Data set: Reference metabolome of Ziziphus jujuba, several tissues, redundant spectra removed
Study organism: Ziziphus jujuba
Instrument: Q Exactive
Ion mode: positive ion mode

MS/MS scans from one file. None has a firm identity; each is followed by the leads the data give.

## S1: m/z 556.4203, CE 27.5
521.3829 999 (C31H53O6+ (H2O + NH3 lost))
311.2577 654 (C19H35O3+)
83.0860 403 (C6H11+)
81.0340 385 (C5H5O+)
285.1694 356 (C15H25O5+)
211.1326 336 (C12H19O3+)
55.0550 333 (C4H7+)
69.0706 274 (C5H9+)
193.1219 270 (C12H17O2+)
81.0704 202 (C6H9+)
97.1016 201 (C7H13+)
85.0288 194 (C4H5O2+)
95.0496 187 (C6H7O+)
57.0707 177 (C4H9+)
67.0549 161 (C5H7+)
57.0343 145 (C3H5O+)
93.0701 144 (C7H9+)
79.0548 142 (C6H7+)
283.2632 133 (C18H35O2+)
91.0545 123 (C7H7+)
119.0857 119 (C9H11+)
105.0703 116 (C8H9+)
89.0601 108
267.1589 104 (C15H23O4+)
83.0495 98 (C5H7O+)
147.1166 95 (C11H15+)
175.1121 93 (C12H15O+)
95.0859 89 (C7H11+)
71.0863 87 (C5H11+)
121.1013 86 (C9H13+)
157.1013 86 (C12H13+)
133.0856 69
111.0805 67 (C7H11O+)
129.0699 60 (C10H9+)
503.3698 57
133.1011 54 (C10H13+)
Call: Best ion formula, uncertain: C31H58NO7+.

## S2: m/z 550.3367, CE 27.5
409.2731 999 (C27H37O3+ (C3H11NO5 lost))
427.2839 788 (C27H39O4+ (C3H9NO4 lost))
455.2790 209 (C28H39O5+ (C2H9NO3 lost))
135.1168 191 (C10H15+)
437.2683 168 (C28H37O4+ (C2H11NO4 lost))
121.1012 151 (C9H13+)
187.1478 137 (C14H19+)
550.3362 137 (C30H48NO8+ (precursor))
173.1323 129 (C13H17+)
469.2946 103 (C29H41O5+ (CH7NO3 lost))
107.0858 102 (C8H11+)
133.1011 98 (C10H13+)
119.0856 97 (C9H11+)
145.1010 93 (C11H13+)
171.1167 78 (C13H15+)
487.3046 78 (C29H43O6+ (CH5NO2 lost))
93.0703 75 (C7H9+)
391.2624 73 (C27H35O2+ (C3H13NO6 lost))
81.0704 69 (C6H9+)
95.0859 66 (C7H11+)
147.1165 66 (C11H15+)
185.1320 65 (C14H17+)
159.1167 63 (C12H15+)
109.1014 62 (C8H13+)
85.0654 58 (C5H9O+)
131.0856 57 (C10H11+)
339.1960 57
157.1011 52 (C12H13+)
275.1794 52 (C21H23+)
105.0701 48 (C8H9+)
175.1482 47 (C13H19+)
183.1165 45 (C14H15+)
67.0549 44 (C5H7+)
130.0859 44 (C6H12NO2+)
161.1323 43 (C12H17+)
345.2573 43
Call: Best ion formula, uncertain: C30H48NO8+.

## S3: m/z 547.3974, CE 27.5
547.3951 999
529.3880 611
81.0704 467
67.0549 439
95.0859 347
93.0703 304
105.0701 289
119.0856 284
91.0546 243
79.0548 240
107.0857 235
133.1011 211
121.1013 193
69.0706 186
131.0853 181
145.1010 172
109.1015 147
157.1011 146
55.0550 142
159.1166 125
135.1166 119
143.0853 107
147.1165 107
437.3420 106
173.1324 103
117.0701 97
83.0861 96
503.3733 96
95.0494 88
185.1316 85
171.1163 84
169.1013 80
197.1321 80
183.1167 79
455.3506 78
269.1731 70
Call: Losses from the precursor: H2O to 529.3880. Low-mass fragments fit 173.1324 C13H17+, 169.1013 C13H13+, 159.1166 C12H15+, 157.1011 C12H13+, 147.1165 C11H15+, 145.1010 C11H13+, 143.0853 C11H11+, 135.1166 C10H15+, 133.1011 C10H13+, 131.0853 C10H11+, 121.1013 C9H13+, 119.0856 C9H11+, 117.0701 C9H9+, 109.1015 C8H13+, 107.0857 C8H11+, 105.0701 C8H9+, 95.0859 C7H11+, 95.0494 C6H7O+, 93.0703 C7H9+, 91.0546 C7H7+, 83.0861 C6H11+, 81.0704 C6H9+, 79.0548 C6H7+. Often a marker: 91.0546 (benzyl or tropylium); isomers are possible. No formula scored well. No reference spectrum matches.

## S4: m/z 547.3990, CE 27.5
81.0704 999 (C6H9+)
67.0549 808 (C5H7+)
529.3879 762 (C33H53O5+ (H2O lost))
93.0703 674 (C7H9+)
547.3985 558 (C33H55O6+ (precursor))
95.0859 514 (C7H11+)
79.0548 460 (C6H7+)
269.1742 394 (C15H25O4+)
107.0858 387 (C8H11+)
91.0546 346 (C7H7+)
105.0701 288 (C8H9+)
335.2578 288 (C21H35O3+)
119.0857 271 (C9H11+)
121.1012 264 (C9H13+)
109.1013 255 (C8H13+)
55.0550 238 (C4H7+)
149.1325 235 (C11H17+)
133.1011 223 (C10H13+)
69.0705 217 (C5H9+)
131.0855 211 (C10H11+)
135.1166 196 (C10H15+)
159.1167 195 (C12H15+)
145.1009 191 (C11H13+)
83.0860 183 (C6H11+)
147.1167 169 (C11H15+)
261.2208 137 (C18H29O+)
57.0342 125 (C3H5O+)
117.0700 121 (C9H9+)
95.0494 119 (C6H7O+)
97.0651 97 (C6H9O+)
123.1169 95 (C9H15+)
455.3522 91 (C30H47O3+ (C3H8O3 lost))
173.1323 90 (C13H17+)
195.1376 88 (C12H19O2+)
437.3404 87
157.1005 77 (C12H13+)
Call: Best ion formula, uncertain: C33H55O6+.

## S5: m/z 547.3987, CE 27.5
547.3983 999 (C33H55O6+ (precursor))
81.0704 788 (C6H9+)
529.3880 767 (C33H53O5+ (H2O lost))
67.0549 709 (C5H7+)
267.1586 571 (C15H23O4+)
81.0340 537 (C5H5O+)
95.0859 489 (C7H11+)
337.2730 489
93.0703 374 (C7H9+)
79.0548 350 (C6H7+)
55.0550 349 (C4H7+)
91.0546 345 (C7H7+)
83.0861 332 (C6H11+)
69.0705 331 (C5H9+)
95.0495 323 (C6H7O+)
105.0701 289 (C8H9+)
107.0857 266 (C8H11+)
109.1013 250 (C8H13+)
119.0856 232 (C9H11+)
193.1220 208 (C12H17O2+)
97.1015 197 (C7H13+)
121.1012 184 (C9H13+)
131.0854 170 (C10H11+)
455.3513 170 (C30H47O3+ (C3H8O3 lost))
133.1011 142 (C10H13+)
57.0343 134 (C3H5O+)
473.3627 130 (C30H49O4+ (C3H6O2 lost))
125.0960 121 (C8H13O+)
107.0494 120 (C7H7O+)
147.1166 119 (C11H15+)
303.2672 117
135.1166 108 (C10H15+)
145.1010 103 (C11H13+)
117.0700 102 (C9H9+)
123.1169 98 (C9H15+)
157.1010 94 (C12H13+)
Call: Best ion formula, uncertain: C33H55O6+.

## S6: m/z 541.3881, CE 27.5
541.3885 999 (C34H53O5+ (precursor))
79.0548 835 (C6H7+)
93.0703 729 (C7H9+)
67.0549 696 (C5H7+)
91.0546 601 (C7H7+)
81.0704 594 (C6H9+)
105.0701 407 (C8H9+)
95.0859 400 (C7H11+)
147.1166 280 (C11H15+)
107.0857 257 (C8H11+)
207.1377 255 (C13H19O2+)
119.0856 250 (C9H11+)
55.0550 230 (C4H7+)
95.0495 220 (C6H7O+)
171.1166 215 (C13H15+)
121.1012 177 (C9H13+)
69.0706 161 (C5H9+)
133.1011 145 (C10H13+)
145.1010 127 (C11H13+)
129.0698 122 (C10H9+)
117.0700 120 (C9H9+)
131.0854 104 (C10H11+)
161.1322 103 (C12H17+)
109.1014 98 (C8H13+)
83.0497 95 (C5H7O+)
135.1167 94 (C10H15+)
143.0853 92 (C11H11+)
189.1270 89 (C13H17O+)
81.0340 85 (C5H5O+)
83.0860 84 (C6H11+)
256.2629 73
312.2969 69
57.0707 67 (C4H9+)
311.2941 67 (C20H39O2+)
257.2664 64
88.0761 58
Call: Best ion formula, uncertain: C34H53O5+.

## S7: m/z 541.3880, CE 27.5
541.3888 999 (C34H53O5+ (precursor))
79.0548 800 (C6H7+)
93.0703 731 (C7H9+)
67.0549 652 (C5H7+)
91.0546 559 (C7H7+)
81.0704 556 (C6H9+)
95.0859 381 (C7H11+)
105.0701 354 (C8H9+)
147.1166 296 (C11H15+)
107.0857 259 (C8H11+)
119.0856 251 (C9H11+)
207.1377 231 (C13H19O2+)
55.0550 226 (C4H7+)
95.0495 205 (C6H7O+)
171.1166 202 (C13H15+)
69.0705 174 (C5H9+)
121.1012 155 (C9H13+)
133.1011 145 (C10H13+)
129.0698 129 (C10H9+)
145.1010 119 (C11H13+)
109.1013 111 (C8H13+)
161.1322 111 (C12H17+)
83.0497 105 (C5H7O+)
117.0700 104 (C9H9+)
83.0860 95 (C6H11+)
135.1168 95 (C10H15+)
131.0855 91 (C10H11+)
189.1269 89 (C13H17O+)
143.0852 82 (C11H11+)
81.0340 76 (C5H5O+)
53.0393 59 (C4H5+)
107.0494 53 (C7H7O+)
97.0651 49 (C6H9O+)
159.1170 48 (C12H15+)
149.1325 45 (C11H17+)
123.0805 43 (C8H11O+)
Call: Best ion formula, uncertain: C34H53O5+.

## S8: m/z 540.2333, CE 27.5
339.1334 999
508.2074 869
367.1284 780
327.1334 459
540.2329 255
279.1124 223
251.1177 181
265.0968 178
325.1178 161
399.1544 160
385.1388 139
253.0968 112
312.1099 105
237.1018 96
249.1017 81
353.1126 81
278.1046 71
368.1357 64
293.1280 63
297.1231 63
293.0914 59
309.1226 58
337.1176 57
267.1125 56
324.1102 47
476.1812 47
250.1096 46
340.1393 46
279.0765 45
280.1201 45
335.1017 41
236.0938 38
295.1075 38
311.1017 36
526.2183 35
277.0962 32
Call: Losses from the precursor: CH4O to 508.2074. Ranked ion formulas (unconfirmed): C28H34N3O8+ (94% of fragment height). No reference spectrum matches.

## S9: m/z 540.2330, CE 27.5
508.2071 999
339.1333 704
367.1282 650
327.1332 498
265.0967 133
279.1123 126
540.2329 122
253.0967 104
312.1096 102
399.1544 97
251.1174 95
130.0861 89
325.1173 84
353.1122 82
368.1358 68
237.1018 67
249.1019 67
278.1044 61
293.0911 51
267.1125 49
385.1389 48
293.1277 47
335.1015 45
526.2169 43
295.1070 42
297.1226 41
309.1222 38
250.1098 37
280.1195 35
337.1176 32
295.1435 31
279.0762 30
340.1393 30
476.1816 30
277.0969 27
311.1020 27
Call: Losses from the precursor: CH4O to 508.2071. Ranked ion formulas (unconfirmed): C24H40NNaO9P+ (100% of fragment height). If right, neutral C24H40NO9P, [M+Na]+. Under C24H40NNaO9P+: fragments: 526.2169 C23H38NNaO9P+, 508.2071 C23H36NNaO8P+, 399.1544 C17H29NaO7P+, 385.1389 C16H27NaO7P+, 367.1282 C16H25NaO6P+, 353.1122 C15H23NaO6P+, 339.1333 C15H25NaO5P+, 335.1015 C15H21NaO5P+, 327.1332 C14H25NaO5P+, 325.1173 C14H23NaO5P+, 297.1226 C13H23NaO4P+, 295.1070 C13H21NaO4P+, 293.1277 C14H23NaO3P+, 293.0911 C13H19NaO4P+, 279.1123 C13H21NaO3P+, 267.1125 C12H21NaO3P+, 265.0967 C12H19NaO3P+, 253.0967 C11H19NaO3P+, 130.0861 C6H12NO2+. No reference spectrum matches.

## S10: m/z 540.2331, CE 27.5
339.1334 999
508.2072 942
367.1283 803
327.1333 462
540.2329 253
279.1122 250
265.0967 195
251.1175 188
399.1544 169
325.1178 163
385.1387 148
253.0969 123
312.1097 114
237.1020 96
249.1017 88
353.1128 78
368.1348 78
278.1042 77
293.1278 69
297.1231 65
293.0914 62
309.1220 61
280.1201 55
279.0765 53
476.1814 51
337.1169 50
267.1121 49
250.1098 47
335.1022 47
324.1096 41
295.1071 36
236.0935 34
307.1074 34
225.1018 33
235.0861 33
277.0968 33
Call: Losses from the precursor: CH4O to 508.2072. Ranked ion formulas (unconfirmed): C24H40NNaO9P+ (100% of fragment height). If right, neutral C24H40NO9P, [M+Na]+. Under C24H40NNaO9P+: assigned ions: 508.2072 C23H36NNaO8P+, 399.1544 C17H29NaO7P+, 385.1387 C16H27NaO7P+, 367.1283 C16H25NaO6P+, 353.1128 C15H23NaO6P+, 339.1334 C15H25NaO5P+, 337.1169 C15H23NaO5P+, 335.1022 C15H21NaO5P+, 327.1333 C14H25NaO5P+, 325.1178 C14H23NaO5P+, 297.1231 C13H23NaO4P+, 293.1278 C14H23NaO3P+, 293.0914 C13H19NaO4P+, 279.1122 C13H21NaO3P+, 279.0765 C12H17NaO4P+, 267.1121 C12H21NaO3P+, 265.0967 C12H19NaO3P+, 253.0969 C11H19NaO3P+. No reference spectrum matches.

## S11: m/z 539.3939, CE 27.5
313.2732 999 (C19H37O3+)
227.1274 947 (C12H19O4+)
521.3829 680 (C31H53O6+ (H2O lost))
283.1536 555 (C15H23O5+)
163.1116 470 (C11H15O+)
95.0859 450 (C7H11+)
135.1167 397 (C10H15+)
57.0707 321 (C4H9+)
93.0703 321 (C7H9+)
81.0704 296 (C6H9+)
107.0858 295 (C8H11+)
71.0862 248 (C5H11+)
145.1010 226 (C11H13+)
79.0548 207 (C6H7+)
67.0549 201 (C5H7+)
109.1014 150 (C8H13+)
83.0861 136 (C6H11+)
85.1017 128 (C6H13+)
69.0706 127 (C5H9+)
55.0550 121 (C4H7+)
121.1011 108 (C9H13+)
57.0343 102 (C3H5O+)
119.0857 100 (C9H11+)
117.0702 96 (C9H9+)
181.1222 92 (C11H17O2+)
91.0545 70 (C7H7+)
105.0702 70 (C8H9+)
107.0494 63 (C7H7O+)
95.0496 52 (C6H7O+)
121.0650 50 (C8H9O+)
97.1015 42 (C7H13+)
99.0444 41 (C5H7O2+)
123.1172 40 (C9H15+)
133.1014 40 (C10H13+)
89.0602 35
97.0651 30
Call: Best ion formula, uncertain: C31H55O7+.

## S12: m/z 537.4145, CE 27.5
519.4040 999 (C32H55O5+ (H2O lost))
313.2732 704 (C19H37O3+)
281.1745 571 (C16H25O4+)
79.0548 491 (C6H7+)
93.0703 470 (C7H9+)
67.0550 412 (C5H7+)
91.0546 389 (C7H7+)
81.0705 372 (C6H9+)
57.0707 346 (C4H9+)
95.0860 315 (C7H11+)
147.1167 303 (C11H15+)
207.1380 269 (C13H19O2+)
105.0702 244 (C8H9+)
71.0862 238 (C5H11+)
282.2783 226
171.1167 222 (C13H15+)
119.0857 190 (C9H11+)
95.0496 166 (C6H7O+)
55.0550 159 (C4H7+)
69.0706 141 (C5H9+)
129.0698 128 (C10H9+)
85.1017 124 (C6H13+)
107.0857 121 (C8H11+)
83.0861 119 (C6H11+)
83.0497 98 (C5H7O+)
109.1015 92 (C8H13+)
161.1324 88 (C12H17+)
189.1272 83 (C13H17O+)
57.0344 82 (C3H5O+)
145.1012 72 (C11H13+)
143.0857 66 (C11H11+)
299.3051 64
281.2950 62
133.1011 61 (C10H13+)
97.1014 56 (C7H13+)
107.0495 52 (C7H7O+)
Call: Best ion formula, uncertain: C32H57O6+.

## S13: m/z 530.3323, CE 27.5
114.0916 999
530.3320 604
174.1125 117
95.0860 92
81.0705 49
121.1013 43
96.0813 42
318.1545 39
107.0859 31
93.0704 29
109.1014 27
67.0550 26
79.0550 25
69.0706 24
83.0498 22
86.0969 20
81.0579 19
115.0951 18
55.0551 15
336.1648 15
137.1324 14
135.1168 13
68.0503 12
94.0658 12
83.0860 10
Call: Ranked ion formulas (unconfirmed): C27H48NO9+ (83% of fragment height). Under C27H48NO9+: main product ions: 174.1125 C8H16NO3+, 121.1013 C9H13+, 114.0916 C6H12NO+, 96.0813 C6H10N+, 95.0860 C7H11+, 81.0705 C6H9+. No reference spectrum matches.

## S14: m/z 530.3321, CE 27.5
67.0550 999 (C5H7+)
81.0705 874 (C6H9+)
269.1744 654 (C15H25O4+)
93.0703 499 (C7H9+)
79.0548 470 (C6H7+)
229.1432 466 (C12H21O4+)
109.1014 409 (C8H13+)
55.0550 368 (C4H7+)
107.0857 353 (C8H11+)
91.0546 318 (C7H7+)
95.0860 270 (C7H11+)
69.0706 244 (C5H9+)
83.0861 242 (C6H11+)
495.2943 227 (C27H43O8+ (H2O + NH3 lost))
195.1379 223 (C12H19O2+)
133.1010 210 (C10H13+)
423.2737 203 (C24H39O6+ (C3H9NO3 lost))
513.3055 197 (C27H45O9+ (NH3 lost))
57.0343 189 (C3H5O+)
149.1324 166 (C11H17+)
125.0960 158 (C8H13O+)
121.1012 156 (C9H13+)
173.1172 151 (C9H17O3+)
135.1166 146 (C10H15+)
97.1015 139 (C7H13+)
81.0340 138 (C5H5O+)
131.0854 132 (C10H11+)
105.0701 131 (C8H9+)
301.1642 131 (C15H25O6+)
97.0652 116 (C6H9O+)
85.0288 115 (C4H5O2+)
83.0498 112 (C5H7O+)
119.0857 108 (C9H11+)
199.1326 103 (C11H19O3+)
95.0496 101 (C6H7O+)
117.0700 93 (C9H9+)
Call: C27H48NO9+; most likely C27H44O9 as [M+NH4]+. No structure assigned.

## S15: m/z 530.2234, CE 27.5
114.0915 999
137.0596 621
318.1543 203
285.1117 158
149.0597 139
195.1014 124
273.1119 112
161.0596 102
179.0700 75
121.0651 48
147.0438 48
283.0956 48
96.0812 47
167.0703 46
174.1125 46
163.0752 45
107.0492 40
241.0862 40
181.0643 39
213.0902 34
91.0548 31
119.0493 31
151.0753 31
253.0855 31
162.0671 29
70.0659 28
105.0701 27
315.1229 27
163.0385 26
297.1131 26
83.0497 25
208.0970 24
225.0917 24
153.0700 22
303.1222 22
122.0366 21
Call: Ranked ion formulas (unconfirmed): C24H36NO12+ (91% of fragment height). Under C24H36NO12+: fragments: 318.1543 C14H24NO7+, 285.1117 C17H17O4+, 273.1119 C16H17O4+, 241.0862 C15H13O3+, 195.1014 C11H15O3+, 179.0700 C10H11O3+, 174.1125 C8H16NO3+, 167.0703 C9H11O3+, 163.0752 C10H11O2+, 161.0596 C10H9O2+, 149.0597 C9H9O2+, 147.0438 C9H7O2+, 137.0596 C8H9O2+, 121.0651 C8H9O+, 107.0492 C7H7O+. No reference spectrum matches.

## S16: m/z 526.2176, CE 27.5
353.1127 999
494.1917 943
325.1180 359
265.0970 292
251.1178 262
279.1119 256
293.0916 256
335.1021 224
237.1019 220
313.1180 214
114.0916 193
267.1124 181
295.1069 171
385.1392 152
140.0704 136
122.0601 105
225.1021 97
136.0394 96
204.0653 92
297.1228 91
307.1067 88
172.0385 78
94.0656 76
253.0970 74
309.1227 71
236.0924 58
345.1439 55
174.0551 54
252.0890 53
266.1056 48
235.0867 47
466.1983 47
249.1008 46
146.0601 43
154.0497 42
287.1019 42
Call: Losses from the precursor: CH4O to 494.1917. Low-mass fragments fit 140.0704 C7H10NO2+, 122.0601 C7H8NO+, 114.0916 C6H12NO+, 94.0656 C6H8N+. No formula scored well. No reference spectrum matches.
